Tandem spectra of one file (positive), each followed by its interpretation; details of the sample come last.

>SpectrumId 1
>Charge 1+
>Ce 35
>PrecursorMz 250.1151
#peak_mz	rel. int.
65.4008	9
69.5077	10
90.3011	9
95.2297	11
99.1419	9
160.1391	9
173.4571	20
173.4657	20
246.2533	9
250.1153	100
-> Ion formula C10H17N3NaO3+; adduct and structure open. Another ion of the same compound would help confirm this. Retention 3.4 min.

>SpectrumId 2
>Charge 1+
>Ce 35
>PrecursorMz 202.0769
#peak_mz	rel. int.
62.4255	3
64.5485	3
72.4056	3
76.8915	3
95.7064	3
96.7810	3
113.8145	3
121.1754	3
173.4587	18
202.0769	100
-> Likely inorganic or metal-containing ion. This scan alone may not settle the call. Retention 3.5 min.

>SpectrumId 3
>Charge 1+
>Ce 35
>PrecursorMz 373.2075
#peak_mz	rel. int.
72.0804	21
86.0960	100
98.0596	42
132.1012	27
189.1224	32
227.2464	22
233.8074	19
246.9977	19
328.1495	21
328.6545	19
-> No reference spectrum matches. No formula scored well. Losses from the precursor: C2H7N to 328.1495. Retention 3.5 min.

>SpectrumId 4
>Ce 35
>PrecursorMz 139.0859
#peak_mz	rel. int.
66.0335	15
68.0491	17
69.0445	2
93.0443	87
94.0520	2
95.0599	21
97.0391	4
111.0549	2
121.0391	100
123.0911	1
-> Likely formula C7H10N2O ([M+H]+, ion C7H11N2O+). The spectrum may be mixed. Retention 3.5 min.
Peaks: 66.0335 C4H4N+ loss of C3H7NO; 68.0491 C4H6N+ loss of C3H5NO; 93.0443 C5H5N2+ loss of C2H6O; 95.0599 C5H7N2+ loss of C2H4O

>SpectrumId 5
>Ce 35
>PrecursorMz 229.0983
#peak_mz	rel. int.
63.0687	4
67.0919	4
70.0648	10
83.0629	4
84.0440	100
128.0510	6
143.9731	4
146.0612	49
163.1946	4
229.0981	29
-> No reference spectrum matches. No formula scored well. Retention 3.5 min.

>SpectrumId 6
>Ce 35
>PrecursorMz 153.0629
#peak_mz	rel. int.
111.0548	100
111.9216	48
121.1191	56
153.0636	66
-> Ion formula C5H10N2NaO2+; adduct and structure open. Another ion of the same compound would help confirm this. Retention 3.5 min.

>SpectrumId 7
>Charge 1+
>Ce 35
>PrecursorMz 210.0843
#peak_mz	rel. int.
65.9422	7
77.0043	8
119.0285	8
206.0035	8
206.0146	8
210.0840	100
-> Tentative composition C7H13N3NaO3+. Another ion of the same compound would help confirm this. Retention 3.5 min.

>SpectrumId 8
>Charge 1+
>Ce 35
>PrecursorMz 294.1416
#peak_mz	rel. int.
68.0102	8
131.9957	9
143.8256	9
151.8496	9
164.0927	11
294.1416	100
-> Ion formula C12H21N3NaO4+; adduct and structure open. Another ion of the same compound would help confirm this. Retention 3.5 min.

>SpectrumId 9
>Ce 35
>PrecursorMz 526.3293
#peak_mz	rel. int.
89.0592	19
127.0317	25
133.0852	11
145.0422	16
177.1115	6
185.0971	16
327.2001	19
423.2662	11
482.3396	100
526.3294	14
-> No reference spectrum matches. No formula scored well. Losses from the precursor: CO2 to 482.3396. Retention 3.5 min.

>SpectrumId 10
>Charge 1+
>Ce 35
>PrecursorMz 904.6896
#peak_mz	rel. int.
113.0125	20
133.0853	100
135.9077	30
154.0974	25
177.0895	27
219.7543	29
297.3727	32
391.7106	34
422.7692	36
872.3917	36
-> Tentative composition C46H98NO15+. This scan alone may not settle the call. Much of the strong signal is not assigned to this ion. Retention 3.5 min.

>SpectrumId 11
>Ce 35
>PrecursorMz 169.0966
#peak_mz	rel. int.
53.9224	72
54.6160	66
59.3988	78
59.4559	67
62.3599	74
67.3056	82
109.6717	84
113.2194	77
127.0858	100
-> Ion formula C8H13N2O2+; adduct and structure open. This scan alone may not settle the call. Much of the strong signal is not assigned to this ion. The spectrum may be mixed. Retention 3.5 min.

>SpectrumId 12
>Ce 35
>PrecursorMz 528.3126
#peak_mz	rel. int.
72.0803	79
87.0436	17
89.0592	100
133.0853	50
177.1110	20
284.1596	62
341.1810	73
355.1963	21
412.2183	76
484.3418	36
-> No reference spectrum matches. No formula scored well. The spectrum may be mixed. Retention 3.5 min.

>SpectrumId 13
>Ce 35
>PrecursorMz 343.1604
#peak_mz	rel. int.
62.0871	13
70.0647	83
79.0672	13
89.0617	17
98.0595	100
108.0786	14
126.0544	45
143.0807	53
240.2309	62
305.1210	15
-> Tentative composition C14H23N4O6+. Another ion of the same compound would help confirm this. Retention 3.5 min.
Peaks: 70.0647 C4H8N+; 98.0595 C5H8NO+; 126.0544 C6H8NO2+; 143.0807 C6H11N2O2+

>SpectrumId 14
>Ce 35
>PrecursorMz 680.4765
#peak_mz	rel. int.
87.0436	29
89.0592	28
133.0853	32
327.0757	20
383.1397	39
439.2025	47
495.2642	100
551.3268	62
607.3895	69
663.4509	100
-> Tentatively Tris(2,4-di-tert-butylphenyl)phosphate, CC(C)(C)c1ccc(OP(=O)(Oc2ccc(C(C)(C)C)cc2C(C)(C)C)Oc2ccc(C(C)(C)C)cc2C(C)(C)C)c(C(C)(C)C)c1 (C42H63O4P, [M+NH4]+). Class: Organic phosphoric acids and derivatives. The spectrum may be mixed. Retention 3.5 min.
Peaks: 327.0757 C18H16O4P+; 383.1397 C22H24O4P+; 495.2642 C30H40O4P+; 551.3268 C34H48O4P+; 607.3895 C38H56O4P+ loss of C4H11N; 663.4509 C42H64O4P+ loss of NH3
Candidates for C42H63O4P [M+NH4]+, with the chance of each: Tris(2,4-di-tert-butylphenyl)phosphate, CC(C)(C)c1ccc(OP(=O)(Oc2ccc(C(C)(C)C)cc2C(C)(C)C)Oc2ccc(C(C)(C)C)cc2C(C)(C)C)c(C(C)(C)C)c1, p=69%; tris(3,5-ditert-butylphenyl) phosphate, CC(C)(C)c1cc(OP(=O)(Oc2cc(C(C)(C)C)cc(C(C)(C)C)c2)Oc2cc(C(C)(C)C)cc(C(C)(C)C)c2)cc(C(C)(C)C)c1, p=4%; not listed, p=27%

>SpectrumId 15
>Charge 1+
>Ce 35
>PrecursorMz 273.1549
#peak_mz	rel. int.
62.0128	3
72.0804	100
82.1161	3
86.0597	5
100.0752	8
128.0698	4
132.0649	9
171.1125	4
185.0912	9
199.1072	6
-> Likely formula C11H20N4O4 ([M+H]+, ion C11H21N4O4+). Retention 3.6 min.
Peaks: 72.0804 C4H10N+; 86.0597 C4H8NO+; 100.0752 C5H10NO+; 128.0698 C6H10NO2+; 132.0649 C5H10NO3+; 185.0912 C8H13N2O3+ loss of C3H8N2O; 199.1072 C9H15N2O3+ loss of C2H6N2O
Candidates for C11H20N4O4 [M+H]+, with the chance of each: CC(NC(=O)C(NC=O)C(C)C)C(=O)NCC(N)=O (in silico), p=13%; not listed, p=87%

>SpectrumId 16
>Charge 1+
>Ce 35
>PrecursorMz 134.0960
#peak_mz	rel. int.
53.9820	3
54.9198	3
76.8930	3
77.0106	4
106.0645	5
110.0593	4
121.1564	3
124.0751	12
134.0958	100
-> Tentative composition C9H12N+. Retention 3.6 min.

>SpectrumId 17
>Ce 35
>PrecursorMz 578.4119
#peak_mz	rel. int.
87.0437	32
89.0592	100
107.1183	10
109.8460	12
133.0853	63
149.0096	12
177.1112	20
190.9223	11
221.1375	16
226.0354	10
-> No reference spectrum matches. No formula scored well. The spectrum may be mixed. Retention 3.6 min.

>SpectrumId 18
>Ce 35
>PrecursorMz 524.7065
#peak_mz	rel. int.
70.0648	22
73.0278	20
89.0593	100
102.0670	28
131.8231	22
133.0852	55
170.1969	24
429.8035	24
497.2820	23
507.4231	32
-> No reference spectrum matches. No formula scored well. The spectrum may be mixed. Retention 3.6 min.

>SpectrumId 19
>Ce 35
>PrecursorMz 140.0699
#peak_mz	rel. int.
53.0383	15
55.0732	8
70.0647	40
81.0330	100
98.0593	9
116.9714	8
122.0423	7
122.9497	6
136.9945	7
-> Likely formula C7H9NO2 ([M+H]+, ion C7H10NO2+). Retention 3.6 min.
Peaks: 53.0383 C4H5+ loss of C3H5NO2; 70.0647 C4H8N+ loss of C3H2O2; 81.0330 C5H5O+ loss of C2H5NO; 98.0593 C5H8NO+ loss of C2H2O
Candidates for C7H9NO2 [M+H]+, with the chance of each: N-(furan-2-ylmethyl)acetamide, CC(=O)NCc1ccco1, p=31%; not listed, p=69%

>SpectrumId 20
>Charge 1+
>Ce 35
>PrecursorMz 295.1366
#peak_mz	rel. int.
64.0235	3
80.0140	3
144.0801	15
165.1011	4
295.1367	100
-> Likely formula C11H20N4O4 ([M+Na]+, ion C11H20N4NaO4+). Another ion of the same compound would help confirm this. Retention 3.6 min.
Peaks: 144.0801 C10H10N+; 165.1011 C9H13N2O+; 295.1367 precursor

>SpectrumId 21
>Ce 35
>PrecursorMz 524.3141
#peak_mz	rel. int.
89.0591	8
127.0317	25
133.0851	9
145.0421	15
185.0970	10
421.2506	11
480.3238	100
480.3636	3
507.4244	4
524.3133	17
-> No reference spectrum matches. No formula scored well. Losses from the precursor: CO2 to 480.3238. Retention 3.6 min.

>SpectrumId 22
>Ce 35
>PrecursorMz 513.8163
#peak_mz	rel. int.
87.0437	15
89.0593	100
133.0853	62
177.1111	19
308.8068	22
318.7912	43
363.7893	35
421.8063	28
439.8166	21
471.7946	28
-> Likely inorganic or metal-containing ion. The spectrum may be mixed. Retention 3.7 min.

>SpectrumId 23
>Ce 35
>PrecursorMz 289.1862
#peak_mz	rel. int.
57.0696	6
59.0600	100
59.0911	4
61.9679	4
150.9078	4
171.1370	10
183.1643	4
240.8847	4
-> Tentative composition C12H25N4O4+. Retention 3.7 min.
Peaks: 57.0696 C4H9+; 59.0600 C2H7N2+; 171.1370 C10H19O2+

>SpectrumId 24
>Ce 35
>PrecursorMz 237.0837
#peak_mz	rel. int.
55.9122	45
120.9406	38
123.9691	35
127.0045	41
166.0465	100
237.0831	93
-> Tentative composition C9H14N2NaO4+. This scan alone may not settle the call. Retention 3.7 min.

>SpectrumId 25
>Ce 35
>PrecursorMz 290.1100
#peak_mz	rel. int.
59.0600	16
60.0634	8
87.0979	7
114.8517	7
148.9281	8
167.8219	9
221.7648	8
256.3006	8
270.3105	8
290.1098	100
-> Ion formula C12H17N3NaO4+; adduct and structure open. Another ion of the same compound would help confirm this. Retention 3.7 min.

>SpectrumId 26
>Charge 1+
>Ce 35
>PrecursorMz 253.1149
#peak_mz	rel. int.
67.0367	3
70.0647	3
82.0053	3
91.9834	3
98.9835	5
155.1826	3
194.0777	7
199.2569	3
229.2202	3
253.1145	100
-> Likely formula C10H18N2O4 ([M+Na]+, ion C10H18N2NaO4+). Class: Carboxylic acids and derivatives. Another ion of the same compound would help confirm this. Retention 3.7 min.
Peaks: 70.0647 C4H8N+; 82.0053 C4H2O2+•; 194.0777 C8H13NNaO3+ loss of C2H5NO; 253.1145 precursor

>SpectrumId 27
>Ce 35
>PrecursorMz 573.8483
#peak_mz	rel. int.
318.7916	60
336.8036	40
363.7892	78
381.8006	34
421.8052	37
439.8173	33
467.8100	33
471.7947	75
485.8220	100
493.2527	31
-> Likely inorganic or metal-containing ion. Retention 3.7 min.

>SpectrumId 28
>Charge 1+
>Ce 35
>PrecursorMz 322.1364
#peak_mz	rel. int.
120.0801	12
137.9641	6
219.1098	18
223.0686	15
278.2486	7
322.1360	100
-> Tentative composition C13H21N3NaO5+. Retention 3.7 min.
Peaks: 120.0801 C8H10N+; 219.1098 C10H16N2NaO2+; 223.0686 C8H12N2NaO4+ loss of C5H9NO; 322.1360 precursor

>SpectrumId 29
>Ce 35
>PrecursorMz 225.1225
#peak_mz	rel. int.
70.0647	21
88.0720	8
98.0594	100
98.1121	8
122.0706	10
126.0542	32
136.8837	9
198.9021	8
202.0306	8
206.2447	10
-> Likely formula C11H16N2O3 ([M+H]+, ion C11H17N2O3+). This scan alone may not settle the call. Retention 3.7 min.
Peaks: 70.0647 C4H8N+; 98.0594 C5H8NO+; 126.0542 C6H8NO2+ loss of C5H9NO
Candidates for C11H16N2O3 [M+H]+, with the chance of each: 1-[2-(2-oxopyrrolidin-1-yl)acetyl]piperidin-4-one, O=C1CCN(C(=O)CN2CCCC2=O)CC1, p=12%; not listed, p=88%

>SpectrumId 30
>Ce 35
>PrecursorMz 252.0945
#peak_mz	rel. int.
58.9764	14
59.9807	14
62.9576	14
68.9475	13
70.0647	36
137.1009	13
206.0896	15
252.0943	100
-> Ion formula C9H15N3NaO4+; adduct and structure open. Another ion of the same compound would help confirm this. Retention 3.7 min.

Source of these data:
Sample origin: Homo sapiens
Instrument: Obitrap ID-X Tribrid
This injection: clinical group: deceased body donor; time: 790 days post-mortem; material: tibial bone; method: HILIC, positive ESI, metabolomics; decomposition stage: Skeletonised
Dataset: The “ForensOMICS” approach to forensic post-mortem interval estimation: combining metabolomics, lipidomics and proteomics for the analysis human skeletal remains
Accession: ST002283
